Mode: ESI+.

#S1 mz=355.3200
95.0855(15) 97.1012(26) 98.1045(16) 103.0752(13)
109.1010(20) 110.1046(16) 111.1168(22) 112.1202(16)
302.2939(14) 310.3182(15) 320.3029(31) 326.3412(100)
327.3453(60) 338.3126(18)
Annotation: Best ion formula, uncertain: C22H43O3+. This scan alone may not settle the call. Retention time: 1490 s.

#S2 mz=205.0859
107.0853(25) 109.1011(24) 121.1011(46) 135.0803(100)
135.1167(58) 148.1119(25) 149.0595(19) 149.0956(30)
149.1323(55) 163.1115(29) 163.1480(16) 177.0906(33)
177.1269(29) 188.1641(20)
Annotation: Composition C12H13O3+; not identified further. Retention time: 1491 s.

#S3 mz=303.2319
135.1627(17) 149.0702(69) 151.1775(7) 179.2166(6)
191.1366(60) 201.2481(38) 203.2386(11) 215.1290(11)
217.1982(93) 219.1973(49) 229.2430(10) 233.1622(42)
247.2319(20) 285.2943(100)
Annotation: Composition C20H31O2+; not identified further. This scan alone may not settle the call. Some main peaks are unassigned, so the spectrum may be mixed. Retention time: 1493 s.

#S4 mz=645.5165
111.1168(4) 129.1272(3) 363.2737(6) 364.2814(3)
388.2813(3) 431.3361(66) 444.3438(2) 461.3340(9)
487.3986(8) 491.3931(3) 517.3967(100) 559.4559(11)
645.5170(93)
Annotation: Likely inorganic or metal-containing ion. This scan alone may not settle the call. Estimated probability 0.72. Retention time: 1495 s.

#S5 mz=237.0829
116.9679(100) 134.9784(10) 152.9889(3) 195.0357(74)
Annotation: Probably not a sample metabolite as such: calcium adduct ion, CaC8H21O3S+. Estimated probability 0.93. Retention time: 1499 s.

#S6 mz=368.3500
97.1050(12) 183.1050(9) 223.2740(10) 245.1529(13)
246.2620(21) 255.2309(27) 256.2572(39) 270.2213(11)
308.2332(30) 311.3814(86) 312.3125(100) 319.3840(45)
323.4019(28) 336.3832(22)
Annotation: Best ion formula, uncertain: C23H46NO2+. This scan alone may not settle the call. Retention time: 1503 s.

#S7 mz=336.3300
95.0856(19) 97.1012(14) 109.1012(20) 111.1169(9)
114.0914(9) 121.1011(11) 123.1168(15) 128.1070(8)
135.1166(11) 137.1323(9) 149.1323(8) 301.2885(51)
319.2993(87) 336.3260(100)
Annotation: Fragments with one fitting formula: 135.1166 C10H15+, 123.1168 C9H15+, 121.1011 C9H13+, 111.1169 C8H15+, 109.1012 C8H13+, 97.1012 C7H13+, 95.0856 C7H11+. Retention time: 1506 s.

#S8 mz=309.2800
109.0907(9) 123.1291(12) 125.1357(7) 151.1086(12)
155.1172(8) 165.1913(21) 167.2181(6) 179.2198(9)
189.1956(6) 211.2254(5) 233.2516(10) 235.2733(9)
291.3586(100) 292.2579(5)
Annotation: Composition C20H37O2+; not identified further. This scan alone may not settle the call. Some main peaks are unassigned, so the spectrum may be mixed. Retention time: 1509 s.

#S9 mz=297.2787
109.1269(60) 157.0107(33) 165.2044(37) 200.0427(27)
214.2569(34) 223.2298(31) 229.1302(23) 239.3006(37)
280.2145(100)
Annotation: Best ion formula, uncertain: C19H37O2+. This scan alone may not settle the call. Some main peaks are unassigned, so the spectrum may be mixed. Retention time: 1511 s.

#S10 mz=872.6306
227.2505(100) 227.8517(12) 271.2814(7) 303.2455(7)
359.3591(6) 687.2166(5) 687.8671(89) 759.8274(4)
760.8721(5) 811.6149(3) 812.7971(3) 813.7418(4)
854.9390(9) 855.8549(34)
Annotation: Composition C44H90NO15+; not identified further. This scan alone may not settle the call. Some main peaks are unassigned, so the spectrum may be mixed. Retention time: 1512 s.

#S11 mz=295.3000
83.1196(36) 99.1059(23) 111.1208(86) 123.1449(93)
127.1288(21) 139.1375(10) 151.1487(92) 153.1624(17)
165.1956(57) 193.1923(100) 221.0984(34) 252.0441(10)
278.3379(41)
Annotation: Best ion formula, uncertain: C20H39O+. This scan alone may not settle the call. Some main peaks are unassigned, so the spectrum may be mixed. Retention time: 1513 s.

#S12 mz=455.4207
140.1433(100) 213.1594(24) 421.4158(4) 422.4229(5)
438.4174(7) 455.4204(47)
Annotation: Fragments with one fitting formula: 140.1433 C9H18N+. Formula candidates: C27H55N2O3+ (100% of fragment height). Retention time: 1515 s.

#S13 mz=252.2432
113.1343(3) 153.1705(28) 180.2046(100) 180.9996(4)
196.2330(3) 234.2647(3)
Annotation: Composition C15H30N3+; not identified further. This scan alone may not settle the call. Some main peaks are unassigned, so the spectrum may be mixed. Retention time: 1517 s.

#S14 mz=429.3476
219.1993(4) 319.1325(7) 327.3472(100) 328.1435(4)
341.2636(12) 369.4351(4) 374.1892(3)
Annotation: Best ion formula, uncertain: C27H45N2O2+. This scan alone may not settle the call. Retention time: 1526 s.

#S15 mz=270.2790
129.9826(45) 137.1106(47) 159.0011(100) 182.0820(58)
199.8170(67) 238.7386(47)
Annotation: Best ion formula, uncertain: C17H36NO+. Some main peaks are unassigned, so the spectrum may be mixed. Retention time: 1527 s.

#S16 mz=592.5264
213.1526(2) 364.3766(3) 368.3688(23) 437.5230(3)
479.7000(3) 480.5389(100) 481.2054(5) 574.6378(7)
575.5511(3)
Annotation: Likely inorganic or metal-containing ion. This scan alone may not settle the call. Estimated probability 0.78. Retention time: 1529 s.

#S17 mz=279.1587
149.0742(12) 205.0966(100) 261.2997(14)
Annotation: Composition C16H23O4+; not identified further. This scan alone may not settle the call. Some main peaks are unassigned, so the spectrum may be mixed. Retention time: 1532 s.

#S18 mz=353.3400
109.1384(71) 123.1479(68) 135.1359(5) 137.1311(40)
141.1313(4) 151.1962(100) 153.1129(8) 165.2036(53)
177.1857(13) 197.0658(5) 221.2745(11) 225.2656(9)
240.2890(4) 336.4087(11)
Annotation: Composition C23H45O2+; not identified further. This scan alone may not settle the call. Some main peaks are unassigned, so the spectrum may be mixed. Retention time: 1533 s.

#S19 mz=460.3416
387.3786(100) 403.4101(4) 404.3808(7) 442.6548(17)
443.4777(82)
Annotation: Composition C28H46NO4+; not identified further. This scan alone may not settle the call. Some main peaks are unassigned, so the spectrum may be mixed. Retention time: 1540 s.

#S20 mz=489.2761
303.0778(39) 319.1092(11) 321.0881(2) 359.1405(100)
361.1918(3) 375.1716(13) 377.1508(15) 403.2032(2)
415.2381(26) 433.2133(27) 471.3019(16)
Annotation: Losses from the precursor: C4H8 to 433.2133. Formula candidates: C28H42O5P+ (92% of fragment height). Retention time: 1540 s.

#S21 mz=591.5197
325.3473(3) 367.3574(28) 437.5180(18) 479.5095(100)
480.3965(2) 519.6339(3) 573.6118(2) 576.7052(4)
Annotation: Likely inorganic or metal-containing ion. This scan alone may not settle the call. Estimated probability 0.78. Retention time: 1544 s.

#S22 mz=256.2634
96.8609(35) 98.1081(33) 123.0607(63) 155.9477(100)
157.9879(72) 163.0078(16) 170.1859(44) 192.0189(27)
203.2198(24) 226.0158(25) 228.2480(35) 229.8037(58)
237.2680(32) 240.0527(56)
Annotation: Best ion formula, uncertain: C16H34NO+. This scan alone may not settle the call. Some main peaks are unassigned, so the spectrum may be mixed. Retention time: 1545 s.

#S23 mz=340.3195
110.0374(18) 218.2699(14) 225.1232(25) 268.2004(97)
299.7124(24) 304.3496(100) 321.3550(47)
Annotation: Composition C21H42NO2+; not identified further. This scan alone may not settle the call. Some main peaks are unassigned, so the spectrum may be mixed. Retention time: 1547 s.

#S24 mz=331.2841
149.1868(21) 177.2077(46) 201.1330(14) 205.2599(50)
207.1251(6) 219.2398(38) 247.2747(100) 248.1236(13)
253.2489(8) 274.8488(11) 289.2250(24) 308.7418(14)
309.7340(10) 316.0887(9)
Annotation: Best ion formula, uncertain: C19H39O4+. This scan alone may not settle the call. Some main peaks are unassigned, so the spectrum may be mixed. Retention time: 1553 s.

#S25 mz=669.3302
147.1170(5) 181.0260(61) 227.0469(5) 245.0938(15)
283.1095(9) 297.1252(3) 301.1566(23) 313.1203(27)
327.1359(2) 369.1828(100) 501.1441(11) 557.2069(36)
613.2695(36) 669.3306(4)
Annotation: Losses from the precursor: C4H8 to 613.2695. Formula candidates: C41H46N2NaO5+ (100% of fragment height). Retention time: 1556 s.

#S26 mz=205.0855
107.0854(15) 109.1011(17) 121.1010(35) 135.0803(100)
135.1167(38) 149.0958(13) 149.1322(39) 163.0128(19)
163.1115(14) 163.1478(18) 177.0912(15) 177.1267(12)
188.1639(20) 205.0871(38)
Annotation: Composition C12H13O3+; not identified further. Retention time: 1557 s.

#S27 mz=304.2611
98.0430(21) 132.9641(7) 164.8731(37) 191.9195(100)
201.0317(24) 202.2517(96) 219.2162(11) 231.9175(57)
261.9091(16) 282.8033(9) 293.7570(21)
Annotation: Composition C18H35NNaO+; not identified further. This ion alone may not settle the call. Some main peaks are unassigned, so the spectrum may be mixed. Retention time: 1559 s.

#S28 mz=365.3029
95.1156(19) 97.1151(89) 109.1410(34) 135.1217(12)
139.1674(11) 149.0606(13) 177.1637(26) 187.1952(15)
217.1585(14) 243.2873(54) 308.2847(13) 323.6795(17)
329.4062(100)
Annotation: Best ion formula, uncertain: C23H41O3+. This scan alone may not settle the call. Some main peaks are unassigned, so the spectrum may be mixed. Retention time: 1559 s.

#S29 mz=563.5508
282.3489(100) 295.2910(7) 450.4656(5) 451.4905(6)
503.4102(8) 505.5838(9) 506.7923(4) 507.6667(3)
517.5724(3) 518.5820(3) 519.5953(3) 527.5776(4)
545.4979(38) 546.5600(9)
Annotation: Best ion formula, uncertain: C36H71N2O2+. This scan alone may not settle the call. Some main peaks are unassigned, so the spectrum may be mixed. Retention time: 1561 s.

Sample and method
Sample origin: Homo sapiens
Instrument: LTQ Orbitrap Velos
Material: primary human airway epithelial cells
Time: 36 h
Treatment: icMERS-CoV infection
Method: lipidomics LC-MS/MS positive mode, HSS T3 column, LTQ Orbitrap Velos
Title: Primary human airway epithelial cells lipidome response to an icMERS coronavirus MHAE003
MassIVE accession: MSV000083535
